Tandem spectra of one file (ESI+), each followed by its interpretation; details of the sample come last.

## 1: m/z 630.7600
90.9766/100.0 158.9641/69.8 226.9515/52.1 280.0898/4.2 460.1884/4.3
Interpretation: Likely inorganic or metal-containing ion. RT 7.6 min.

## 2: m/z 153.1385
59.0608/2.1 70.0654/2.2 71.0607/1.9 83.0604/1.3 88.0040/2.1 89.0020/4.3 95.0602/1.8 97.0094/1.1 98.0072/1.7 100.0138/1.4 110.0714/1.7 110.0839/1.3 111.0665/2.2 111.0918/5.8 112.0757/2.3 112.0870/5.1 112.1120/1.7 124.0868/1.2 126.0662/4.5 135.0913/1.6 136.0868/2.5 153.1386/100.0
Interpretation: Ion formula probably C9H17N2+. RT 7.5 min.

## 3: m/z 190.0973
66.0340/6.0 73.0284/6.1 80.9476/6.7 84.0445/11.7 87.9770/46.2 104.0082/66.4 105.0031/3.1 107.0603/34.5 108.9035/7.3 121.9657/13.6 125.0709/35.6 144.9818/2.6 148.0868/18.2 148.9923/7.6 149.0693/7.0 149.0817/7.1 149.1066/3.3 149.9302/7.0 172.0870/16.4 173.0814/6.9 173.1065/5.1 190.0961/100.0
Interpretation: Ion formula probably C10H12N3O+. RT 7.5 min.

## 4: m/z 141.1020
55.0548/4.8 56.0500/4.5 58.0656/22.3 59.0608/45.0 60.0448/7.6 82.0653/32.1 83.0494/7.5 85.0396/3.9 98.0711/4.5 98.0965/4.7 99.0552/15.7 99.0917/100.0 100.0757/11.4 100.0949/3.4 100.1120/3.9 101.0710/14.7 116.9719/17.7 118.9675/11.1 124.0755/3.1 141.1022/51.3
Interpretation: Likely formula C7H12N2O ([M+H]+, ion C7H13N2O+). RT 7.5 min.
Peak formulas, by exact mass: 55.0548: C4H7+; 56.0500: C3H6N+; 58.0656: C3H8N+; 59.0608: C2H7N2+; 60.0448: C2H6NO+; 82.0653: C5H8N+; 83.0494: C5H7O+; 98.0965: C6H12N+; 99.0552: C4H7N2O+; 99.0917: C5H11N2+; 100.0757: C5H10NO+; 101.0710: C4H9N2O+; 141.1022: C7H13N2O+ precursor

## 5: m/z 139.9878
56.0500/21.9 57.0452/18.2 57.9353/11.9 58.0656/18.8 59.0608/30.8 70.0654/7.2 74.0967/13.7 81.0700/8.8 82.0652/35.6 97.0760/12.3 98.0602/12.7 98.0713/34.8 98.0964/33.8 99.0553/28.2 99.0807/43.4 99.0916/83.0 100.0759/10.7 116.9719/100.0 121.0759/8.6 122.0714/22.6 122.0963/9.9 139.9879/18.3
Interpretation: No formula scored well. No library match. RT 7.6 min.

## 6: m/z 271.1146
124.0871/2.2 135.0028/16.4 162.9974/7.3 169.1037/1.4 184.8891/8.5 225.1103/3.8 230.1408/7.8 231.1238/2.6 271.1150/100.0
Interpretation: Likely inorganic or metal-containing ion. This scan alone may not settle the call. RT 7.5 min.

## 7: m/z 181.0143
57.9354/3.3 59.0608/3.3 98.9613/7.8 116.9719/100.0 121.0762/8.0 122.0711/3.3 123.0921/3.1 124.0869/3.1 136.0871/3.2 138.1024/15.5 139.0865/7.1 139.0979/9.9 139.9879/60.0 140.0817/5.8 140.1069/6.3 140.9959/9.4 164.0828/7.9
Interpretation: Probably not a sample metabolite as such: nickel adduct ion, NiC6H9N3+. RT 7.5 min.

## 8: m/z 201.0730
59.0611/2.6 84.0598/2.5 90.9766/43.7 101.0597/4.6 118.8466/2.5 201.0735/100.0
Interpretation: Ion formula probably C7H14NaO5+. This scan alone may not settle the call. RT 7.6 min.

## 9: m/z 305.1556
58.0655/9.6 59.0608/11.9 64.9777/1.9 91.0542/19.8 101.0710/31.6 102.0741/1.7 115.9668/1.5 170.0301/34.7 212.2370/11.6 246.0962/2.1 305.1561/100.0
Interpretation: Ion formula probably C12H26NaO7+. This ion alone may not settle the call. RT 7.5 min.

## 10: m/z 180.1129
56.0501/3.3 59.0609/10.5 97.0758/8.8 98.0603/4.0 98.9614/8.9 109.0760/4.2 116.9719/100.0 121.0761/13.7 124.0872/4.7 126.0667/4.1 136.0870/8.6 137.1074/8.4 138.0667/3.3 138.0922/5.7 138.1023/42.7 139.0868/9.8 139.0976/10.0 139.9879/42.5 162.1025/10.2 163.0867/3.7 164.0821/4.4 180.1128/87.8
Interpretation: Likely formula C9H13N3O ([M+H]+, ion C9H14N3O+). RT 7.5 min.

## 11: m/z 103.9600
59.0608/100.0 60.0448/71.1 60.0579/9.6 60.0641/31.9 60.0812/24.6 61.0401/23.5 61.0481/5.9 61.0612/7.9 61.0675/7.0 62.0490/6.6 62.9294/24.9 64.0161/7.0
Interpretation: No formula scored well. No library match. RT 7.6 min.

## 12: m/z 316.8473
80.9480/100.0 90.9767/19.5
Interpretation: Likely inorganic or metal-containing ion. RT 7.5 min.

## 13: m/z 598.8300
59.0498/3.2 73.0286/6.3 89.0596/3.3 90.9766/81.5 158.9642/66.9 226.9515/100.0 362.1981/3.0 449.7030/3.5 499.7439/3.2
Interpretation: Likely inorganic or metal-containing ion. RT 7.4 min.

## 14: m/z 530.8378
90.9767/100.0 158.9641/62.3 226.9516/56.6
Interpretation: Probably not a sample metabolite as such: salt cluster ion, C5H9O12Cl2Na7K+. RT 7.4 min.

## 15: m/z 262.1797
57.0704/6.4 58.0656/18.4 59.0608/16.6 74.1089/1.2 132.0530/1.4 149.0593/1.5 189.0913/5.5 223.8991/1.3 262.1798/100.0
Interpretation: Ion formula probably C16H24NO2+. This scan alone may not settle the call. RT 7.4 min.
Peak formulas, by exact mass: 57.0704: C4H9+; 58.0656: C3H8N+; 149.0593: C9H9O2+; 189.0913: C12H13O2+; 262.1798: C16H24NO2+ precursor
Chance of each structure for C16H25NO3 [M+H-H2O]+: 0.30 Axomadol, COc1cccc(C2(O)CC(O)CCC2CN(C)C)c1; 0.70 none of these

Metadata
Source given for the study: environmental samples
Mass spectrometer: Q Exactive
Preparation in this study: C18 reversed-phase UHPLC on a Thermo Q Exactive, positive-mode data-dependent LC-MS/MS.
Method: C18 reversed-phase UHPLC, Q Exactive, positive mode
Title: EMP 500 Metabolomics
Tags: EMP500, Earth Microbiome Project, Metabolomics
